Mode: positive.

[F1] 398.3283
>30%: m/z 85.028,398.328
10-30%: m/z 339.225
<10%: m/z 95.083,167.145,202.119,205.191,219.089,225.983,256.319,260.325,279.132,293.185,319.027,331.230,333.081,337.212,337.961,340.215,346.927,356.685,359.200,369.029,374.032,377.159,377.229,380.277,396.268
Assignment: Composition C23H44NO4+; not identified further. This scan alone may not settle the call. It comes off at 7.4 min.

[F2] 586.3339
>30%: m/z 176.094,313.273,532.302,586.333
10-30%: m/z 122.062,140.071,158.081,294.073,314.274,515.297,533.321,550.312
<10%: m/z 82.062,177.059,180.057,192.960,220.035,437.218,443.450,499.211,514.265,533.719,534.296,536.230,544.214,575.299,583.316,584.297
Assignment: Neutral losses: 2 H2O to 550.312, 3 H2O to 532.302. C26H53NO11P+; most likely C26H52NO11P as [M+H]+. No structure assigned. This scan alone may not settle the call. It comes off at 7.4 min.

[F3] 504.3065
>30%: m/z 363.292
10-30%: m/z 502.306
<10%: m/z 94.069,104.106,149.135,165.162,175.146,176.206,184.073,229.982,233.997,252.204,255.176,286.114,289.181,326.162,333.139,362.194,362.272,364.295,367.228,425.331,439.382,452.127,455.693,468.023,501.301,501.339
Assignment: Best ion formula, uncertain: C25H47NO7P+. Class: Glycerophospholipids. It comes off at 7.4 min.

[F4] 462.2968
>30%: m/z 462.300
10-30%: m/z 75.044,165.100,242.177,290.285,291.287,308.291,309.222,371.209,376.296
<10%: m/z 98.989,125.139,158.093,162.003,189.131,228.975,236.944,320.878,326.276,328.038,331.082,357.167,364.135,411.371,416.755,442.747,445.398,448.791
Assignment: Neutral losses: C3H2O3 to 376.296. Best ion formula, uncertain: C23H45NO6P+. This scan alone may not settle the call. It comes off at 7.4 min.

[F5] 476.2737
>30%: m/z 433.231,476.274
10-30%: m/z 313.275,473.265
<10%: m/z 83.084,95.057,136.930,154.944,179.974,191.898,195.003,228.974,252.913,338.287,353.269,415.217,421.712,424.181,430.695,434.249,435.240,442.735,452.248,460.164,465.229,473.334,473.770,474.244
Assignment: Tentatively the lipid LPE 16:0 (C21H44NO7P, [M+Na]+). It comes off at 7.4 min.

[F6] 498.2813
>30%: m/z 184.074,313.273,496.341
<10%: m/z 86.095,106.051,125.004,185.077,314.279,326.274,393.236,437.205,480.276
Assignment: Tentatively the lipid LPS 16:0 (C22H44NO9P, [M+H]+). It comes off at 7.4 min.

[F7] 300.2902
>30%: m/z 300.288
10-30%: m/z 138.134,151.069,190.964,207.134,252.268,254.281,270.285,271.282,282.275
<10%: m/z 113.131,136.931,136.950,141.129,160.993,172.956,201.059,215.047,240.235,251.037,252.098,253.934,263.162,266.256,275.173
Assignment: Best ion formula, uncertain: C18H38NO2+. It comes off at 7.4 min.

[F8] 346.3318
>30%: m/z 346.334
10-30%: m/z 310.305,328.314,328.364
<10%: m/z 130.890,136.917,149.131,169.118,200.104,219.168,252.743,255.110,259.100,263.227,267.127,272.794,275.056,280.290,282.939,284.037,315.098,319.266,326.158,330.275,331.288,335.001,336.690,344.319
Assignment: Best ion formula, uncertain: C20H44NO3+. This scan alone may not settle the call. It comes off at 7.5 min.

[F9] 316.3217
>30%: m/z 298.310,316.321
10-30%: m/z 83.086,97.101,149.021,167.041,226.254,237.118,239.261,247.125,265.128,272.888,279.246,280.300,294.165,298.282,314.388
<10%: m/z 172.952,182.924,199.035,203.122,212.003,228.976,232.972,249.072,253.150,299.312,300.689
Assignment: Neutral losses: H2O to 298.310, 2 H2O to 280.300. Best ion formula, uncertain: C19H42NO2+. It comes off at 7.5 min.

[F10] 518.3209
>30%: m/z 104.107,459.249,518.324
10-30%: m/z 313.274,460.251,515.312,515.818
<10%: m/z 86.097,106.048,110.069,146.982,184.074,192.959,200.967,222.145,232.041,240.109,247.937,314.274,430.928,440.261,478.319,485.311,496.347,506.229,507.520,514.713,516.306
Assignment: Neutral losses: C3H9N to 459.249. Tentatively the lipid LPC 16:0 (C24H50NO7P, [M+Na]+). It comes off at 7.5 min.

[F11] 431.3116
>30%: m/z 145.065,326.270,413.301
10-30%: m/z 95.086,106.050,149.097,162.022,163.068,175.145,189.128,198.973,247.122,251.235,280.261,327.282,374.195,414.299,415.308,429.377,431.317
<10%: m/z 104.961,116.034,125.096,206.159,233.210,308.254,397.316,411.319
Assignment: Neutral losses: H2O to 413.301. Best ion formula, uncertain: C22H43N2O6+. It comes off at 7.5 min.

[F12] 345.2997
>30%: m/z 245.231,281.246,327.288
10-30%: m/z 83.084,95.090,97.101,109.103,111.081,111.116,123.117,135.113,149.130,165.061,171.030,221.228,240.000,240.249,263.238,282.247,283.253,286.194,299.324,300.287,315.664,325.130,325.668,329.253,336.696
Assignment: Neutral losses: H2O to 327.288. Best ion formula, uncertain: C20H41O4+. Much of the strong signal is not assigned to this ion. It comes off at 7.5 min.

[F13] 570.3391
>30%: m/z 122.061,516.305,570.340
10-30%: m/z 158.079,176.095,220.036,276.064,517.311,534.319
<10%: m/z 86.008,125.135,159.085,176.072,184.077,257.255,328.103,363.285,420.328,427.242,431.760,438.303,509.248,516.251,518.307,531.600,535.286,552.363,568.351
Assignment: Neutral losses: 2 H2O to 534.319, 3 H2O to 516.305. It comes off at 7.6 min.

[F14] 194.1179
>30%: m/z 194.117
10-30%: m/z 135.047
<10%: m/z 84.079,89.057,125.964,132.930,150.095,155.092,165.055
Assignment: Best ion formula, uncertain: C11H16NO2+. It comes off at 7.6 min.

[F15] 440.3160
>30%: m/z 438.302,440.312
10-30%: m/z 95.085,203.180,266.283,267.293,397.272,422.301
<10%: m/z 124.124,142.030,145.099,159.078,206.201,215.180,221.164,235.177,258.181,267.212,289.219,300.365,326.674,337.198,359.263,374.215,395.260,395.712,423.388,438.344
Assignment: Best ion formula, uncertain: C28H42NO3+. It comes off at 7.6 min.

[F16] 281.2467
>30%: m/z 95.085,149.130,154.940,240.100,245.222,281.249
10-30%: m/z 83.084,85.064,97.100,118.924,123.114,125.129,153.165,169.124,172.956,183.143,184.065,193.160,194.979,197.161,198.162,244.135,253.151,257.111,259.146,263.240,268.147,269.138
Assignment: Best ion formula, uncertain: C18H33O2+. Much of the strong signal is not assigned to this ion. It comes off at 7.6 min.

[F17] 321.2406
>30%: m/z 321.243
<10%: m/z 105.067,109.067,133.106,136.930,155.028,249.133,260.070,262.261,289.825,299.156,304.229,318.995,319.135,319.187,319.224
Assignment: Composition C20H33O3+; not identified further. This scan alone may not settle the call. It comes off at 7.7 min.

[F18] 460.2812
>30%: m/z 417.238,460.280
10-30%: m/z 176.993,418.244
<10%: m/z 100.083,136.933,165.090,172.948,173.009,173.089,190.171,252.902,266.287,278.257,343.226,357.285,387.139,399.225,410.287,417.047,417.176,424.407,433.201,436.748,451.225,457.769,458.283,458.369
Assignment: Composition C21H44NNaO6P+; not identified further. This scan alone may not settle the call. It comes off at 7.7 min.

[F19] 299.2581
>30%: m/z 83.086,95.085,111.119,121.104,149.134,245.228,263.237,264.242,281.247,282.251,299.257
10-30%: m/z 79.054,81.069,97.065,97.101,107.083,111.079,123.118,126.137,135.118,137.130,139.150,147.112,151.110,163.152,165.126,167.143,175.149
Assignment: Neutral losses: H2O to 281.247, 2 H2O to 263.237, 3 H2O to 245.228. Composition C18H35O3+; not identified further. It comes off at 7.7 min.

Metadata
Source: Mus musculus
Instrument: maXis
Study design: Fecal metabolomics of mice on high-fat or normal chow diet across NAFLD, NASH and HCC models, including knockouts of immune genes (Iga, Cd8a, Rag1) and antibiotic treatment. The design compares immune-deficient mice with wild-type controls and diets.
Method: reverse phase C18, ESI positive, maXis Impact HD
Time: 6 months
Treatment: normal chow diet
Health: NASH, HCC
Material: feces
Extract: ethanol-water (9:1)
Strain: C57Bl/6
Antibiotics: none
Title: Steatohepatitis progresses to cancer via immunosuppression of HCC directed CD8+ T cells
